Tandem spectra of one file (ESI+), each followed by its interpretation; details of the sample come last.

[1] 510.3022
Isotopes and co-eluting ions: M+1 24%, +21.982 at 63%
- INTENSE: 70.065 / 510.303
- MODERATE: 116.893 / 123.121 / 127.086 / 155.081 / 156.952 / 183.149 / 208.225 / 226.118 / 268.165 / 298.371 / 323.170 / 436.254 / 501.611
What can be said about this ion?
Formula: undetermined. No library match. Elutes at 8.6 min. CE 35.

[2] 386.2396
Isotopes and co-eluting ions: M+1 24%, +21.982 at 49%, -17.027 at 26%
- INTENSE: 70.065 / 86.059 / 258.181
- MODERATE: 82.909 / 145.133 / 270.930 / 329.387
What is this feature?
Formula: undetermined. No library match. Elutes at 8.6 min. CE 35.

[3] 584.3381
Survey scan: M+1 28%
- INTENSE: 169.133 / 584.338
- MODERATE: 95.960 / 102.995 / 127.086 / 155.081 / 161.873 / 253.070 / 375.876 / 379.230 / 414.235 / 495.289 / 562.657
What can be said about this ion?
Formula: undetermined. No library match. Elutes at 8.7 min. CE 35.

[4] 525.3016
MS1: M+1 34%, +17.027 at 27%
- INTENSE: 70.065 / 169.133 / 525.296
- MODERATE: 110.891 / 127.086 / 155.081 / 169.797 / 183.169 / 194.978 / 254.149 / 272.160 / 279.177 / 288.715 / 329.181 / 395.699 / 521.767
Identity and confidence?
Formula: undetermined. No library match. Elutes at 8.7 min. CE 35.

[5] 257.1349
- INTENSE: 70.065 [C4H8N+] / 125.070 [C6H9N2O+] / 153.065 [C7H9N2O2+] / 198.087 [C8H12N3O3+ (CH5N3 lost)] / 240.108 [C9H14N5O3+ (NH3 lost)] / 257.135 [C9H17N6O3+ precursor]
- MODERATE: 82.065 [C5H8N+] / 127.086 [C6H11N2O+] / 141.065 [C6H9N2O2+] / 143.015 / 171.076 [C7H11N2O3+ (C2H6N4 lost)] / 181.060 / 236.935
What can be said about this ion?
Tentative composition C9H17N6O3+. Confidence 0.80. Elutes at 8.7 min. CE 35.

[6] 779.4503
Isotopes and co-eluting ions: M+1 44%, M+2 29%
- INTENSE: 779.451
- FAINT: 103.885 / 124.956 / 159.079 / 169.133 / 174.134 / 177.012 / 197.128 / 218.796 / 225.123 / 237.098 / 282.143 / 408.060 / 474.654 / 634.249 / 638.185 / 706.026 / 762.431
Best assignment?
Formula: undetermined. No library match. Elutes at 8.7 min. CE 35.

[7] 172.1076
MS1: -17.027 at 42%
- INTENSE: 84.080 [C5H10N+ (C2H4N2O2 lost)] / 99.018 [C3H3N2O2+ (C4H11N lost)]
- MODERATE: 56.049 [C3H6N+] / 67.054 [C5H7+] / 83.945 / 121.908 / 126.025 / 139.854 / 155.081 [C7H11N2O2+ (NH3 lost)] / 158.931 / 163.162 / 168.038 / 169.898 / 172.108 [C7H14N3O2+ precursor]
Identity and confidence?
C7H14N3O2+; most likely C7H13N3O2 as [M+H]+. No structure assigned. Confidence 0.72. Elutes at 8.7 min. CE 35.

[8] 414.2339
- INTENSE: 70.065 [C4H8N+] / 127.086 [C6H11N2O+] / 129.102 [C6H13N2O+] / 155.081 [C7H11N2O2+] / 244.128 [C10H18N3O4+] / 271.153 / 414.233 [C18H32N5O6+ precursor]
- MODERATE: 72.080 [C4H10N+] / 121.064 [C8H9O+] / 172.856 / 301.149 [C12H21N4O5+]
Best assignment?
Tentative composition C18H32N5O6+. Confidence 0.51. Elutes at 8.8 min. CE 35.

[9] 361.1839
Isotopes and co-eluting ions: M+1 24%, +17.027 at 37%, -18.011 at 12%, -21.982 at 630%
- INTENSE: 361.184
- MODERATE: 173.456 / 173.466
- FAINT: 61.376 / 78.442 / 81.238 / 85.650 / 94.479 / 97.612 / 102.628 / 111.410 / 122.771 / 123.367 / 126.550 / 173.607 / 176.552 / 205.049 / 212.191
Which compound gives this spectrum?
Composition C16H26N4NaO4+; not identified further. Another ion of the same compound would help confirm this. Elutes at 8.8 min. CE 35.

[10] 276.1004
- INTENSE: 72.080 [C4H10N+] / 74.060 [C3H8NO+] / 129.102 [C6H13N2O+] / 200.084 [C8H14N3OS+ (C2H4O3 lost)]
- MODERATE: 66.949 / 141.011 [C5H5N2OS+] / 143.879 / 172.189 / 244.074 [C9H14N3O3S+ (CH4O lost)] / 262.290
Best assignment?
Tentative composition C10H18N3O4S+. Confidence 0.52. Elutes at 8.8 min. CE 35.

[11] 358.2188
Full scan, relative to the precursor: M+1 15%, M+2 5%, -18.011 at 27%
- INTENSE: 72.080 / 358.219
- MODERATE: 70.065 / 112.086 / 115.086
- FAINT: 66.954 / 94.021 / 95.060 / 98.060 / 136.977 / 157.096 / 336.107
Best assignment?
Formula: undetermined. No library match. Elutes at 8.9 min. CE 35.

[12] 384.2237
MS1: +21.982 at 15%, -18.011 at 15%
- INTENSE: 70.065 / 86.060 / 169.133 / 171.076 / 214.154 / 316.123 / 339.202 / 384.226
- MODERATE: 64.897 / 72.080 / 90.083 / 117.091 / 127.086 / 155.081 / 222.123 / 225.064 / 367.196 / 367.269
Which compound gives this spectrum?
Mass differences fit NH3 to 367.196, CH3NO to 339.202. Formula: undetermined. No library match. Elutes at 8.9 min. CE 35.

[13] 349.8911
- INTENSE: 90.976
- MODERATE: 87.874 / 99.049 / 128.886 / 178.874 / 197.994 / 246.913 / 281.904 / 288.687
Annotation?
Likely inorganic or metal-containing ion. Confidence 0.65. Elutes at 8.9 min. CE 35.

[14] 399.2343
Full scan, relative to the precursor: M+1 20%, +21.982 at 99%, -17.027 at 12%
- INTENSE: 70.065 [C4H8N+] / 72.080 [C4H10N+] / 129.102 [C6H13N2O+] / 229.154 [C11H21N2O3+]
- MODERATE: 68.020 / 72.004 / 72.011 / 127.086 [C6H11N2O+] / 129.107 / 147.897 / 155.081 [C7H11N2O2+] / 200.102 [C8H14N3O3+] / 200.138 [C9H18N3O2+] / 328.162 / 336.978 / 351.088
What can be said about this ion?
Tentative composition C17H31N6O5+. This spectrum alone may not be enough to confirm it. Confidence 0.75. Elutes at 8.9 min. CE 35.

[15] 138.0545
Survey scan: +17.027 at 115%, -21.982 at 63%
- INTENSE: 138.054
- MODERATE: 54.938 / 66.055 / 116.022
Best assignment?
Composition C7H8NO2+; not identified further. Elutes at 8.9 min. CE 35.

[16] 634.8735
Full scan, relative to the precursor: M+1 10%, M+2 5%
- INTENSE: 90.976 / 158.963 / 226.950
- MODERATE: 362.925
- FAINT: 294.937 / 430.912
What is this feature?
Likely inorganic or metal-containing ion. Confidence 0.80. Elutes at 9.0 min. CE 35.

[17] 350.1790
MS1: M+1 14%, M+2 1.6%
- INTENSE: 350.179 [C14H25N5NaO4+ precursor]
- FAINT: 90.976 / 98.127 / 180.203 / 222.120 [C9H17N3NaO2+] / 246.008 / 247.115 [C10H16N4NaO2+] / 279.142 [C11H20N4NaO3+ (C3H5NO lost)] / 289.126 [C12H18N4NaO3+ (C2H7NO lost)] / 291.142 [C12H20N4NaO3+ (C2H5NO lost)] / 305.155 / 307.137 [C12H20N4NaO4+ (C2H5N lost)] / 332.169 [C14H23N5NaO3+ (H2O lost)] / 346.098
What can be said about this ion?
Tentative composition C14H25N5NaO4+. Another ion of the same compound would help confirm this. Confidence 0.83. Elutes at 9.0 min. CE 35.

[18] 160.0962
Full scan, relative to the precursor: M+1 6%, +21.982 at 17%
- INTENSE: 160.096 [C7H14NO3+ precursor]
- MODERATE: 58.065 [C3H8N+] / 88.075 [C4H10NO+ (C3H4O2 lost)]
- FAINT: 58.031 / 61.064 [C3H9O+ (C4H5NO2 lost)] / 70.065 [C4H8N+ (C3H6O3 lost)] / 102.054 [C4H8NO2+ (C3H6O lost)] / 112.919 / 119.897
Which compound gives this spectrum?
[M+H]+ of C7H13NO3; best candidate, uncertain: Betonicine, C[N+]1(C)CC(O)CC1C(=O)[O-]. Confidence 0.68. Elutes at 9.0 min. CE 35.
Structure candidates for C7H13NO3 [M+H]+, most likely first: Betonicine, C[N+]1(C)CC(O)CC1C(=O)[O-] (0.68) | something else (0.32)

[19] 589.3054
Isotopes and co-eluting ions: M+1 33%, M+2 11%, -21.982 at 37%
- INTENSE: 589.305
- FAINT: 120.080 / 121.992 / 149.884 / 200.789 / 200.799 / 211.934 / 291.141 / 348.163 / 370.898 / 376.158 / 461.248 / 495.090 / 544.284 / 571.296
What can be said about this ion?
Mass differences fit CH3NO to 544.284. Formula: undetermined. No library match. Elutes at 9.1 min. CE 35.

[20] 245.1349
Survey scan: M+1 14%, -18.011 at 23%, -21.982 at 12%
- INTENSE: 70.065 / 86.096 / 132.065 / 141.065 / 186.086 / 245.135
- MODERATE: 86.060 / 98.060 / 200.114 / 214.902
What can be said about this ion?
Mass differences fit CH3NO to 200.114. Formula: undetermined. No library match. Elutes at 9.1 min. CE 35.

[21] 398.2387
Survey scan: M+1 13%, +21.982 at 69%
- INTENSE: 70.065 [C4H8N+] / 115.086 [C5H11N2O+] / 285.154 [C12H21N4O4+] / 398.239 [C18H32N5O5+ precursor]
- MODERATE: 86.060 [C4H8NO+] / 86.096 [C5H12N+] / 112.086 [C5H10N3+] / 113.070 [C5H9N2O+] / 126.991 / 127.086 [C6H11N2O+] / 143.081 [C6H11N2O2+] / 171.076 [C7H11N2O3+] / 172.107 [C7H14N3O2+] / 185.102 [C7H13N4O2+] / 237.134 [C11H17N4O2+] / 242.149 [C11H20N3O3+] / 254.160 [C11H20N5O2+] / 284.207 [C13H26N5O2+]
Best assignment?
C18H32N5O5+; most likely C18H31N5O5 as [M+H]+. No structure assigned. A better scan would help confirm this. Confidence 0.87. Elutes at 9.2 min. CE 35.

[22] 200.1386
- INTENSE: 57.069 [C4H9+] / 70.065 [C4H8N+] / 183.112 [C9H15N2O2+ (NH3 lost)]
- MODERATE: 71.085 [C5H11+] / 74.096 [C4H12N+] / 84.080 [C5H10N+] / 85.101 [C6H13+] / 99.055 [C4H7N2O+] / 120.849 / 127.050 [C5H7N2O2+ (C4H11N lost)] / 200.139 [C9H18N3O2+ precursor]
Annotation?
Tentative composition C9H18N3O2+. Confidence 0.90. The spectrum may be mixed. Elutes at 9.2 min. CE 35.

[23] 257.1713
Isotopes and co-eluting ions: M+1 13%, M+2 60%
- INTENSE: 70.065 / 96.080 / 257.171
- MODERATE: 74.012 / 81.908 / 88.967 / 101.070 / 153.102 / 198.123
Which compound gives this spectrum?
Formula: undetermined. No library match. Elutes at 9.2 min. CE 35.

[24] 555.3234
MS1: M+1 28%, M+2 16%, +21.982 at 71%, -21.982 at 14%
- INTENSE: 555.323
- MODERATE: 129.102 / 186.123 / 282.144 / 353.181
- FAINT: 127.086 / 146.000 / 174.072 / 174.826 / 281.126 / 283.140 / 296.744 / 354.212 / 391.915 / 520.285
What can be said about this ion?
Mass differences fit H2O + NH3 to 520.285. Formula: undetermined. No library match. Elutes at 9.3 min. CE 35.

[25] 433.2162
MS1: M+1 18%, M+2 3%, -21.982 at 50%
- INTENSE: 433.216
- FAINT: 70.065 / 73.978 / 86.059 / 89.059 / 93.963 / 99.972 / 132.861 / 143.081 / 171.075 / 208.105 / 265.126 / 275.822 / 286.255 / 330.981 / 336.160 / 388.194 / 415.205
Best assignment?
Mass differences fit H2O to 415.205, CH3NO to 388.194. Formula: undetermined. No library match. Elutes at 9.3 min. CE 35.

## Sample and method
Organism or sample type: Homo sapiens
Mass spectrometer: Obitrap ID-X Tribrid
Run details: method: HILIC, positive ESI, metabolomics; material: tibial bone; time: 834 days post-mortem; decomposition stage: Skeletonised; clinical group: deceased body donor
Project: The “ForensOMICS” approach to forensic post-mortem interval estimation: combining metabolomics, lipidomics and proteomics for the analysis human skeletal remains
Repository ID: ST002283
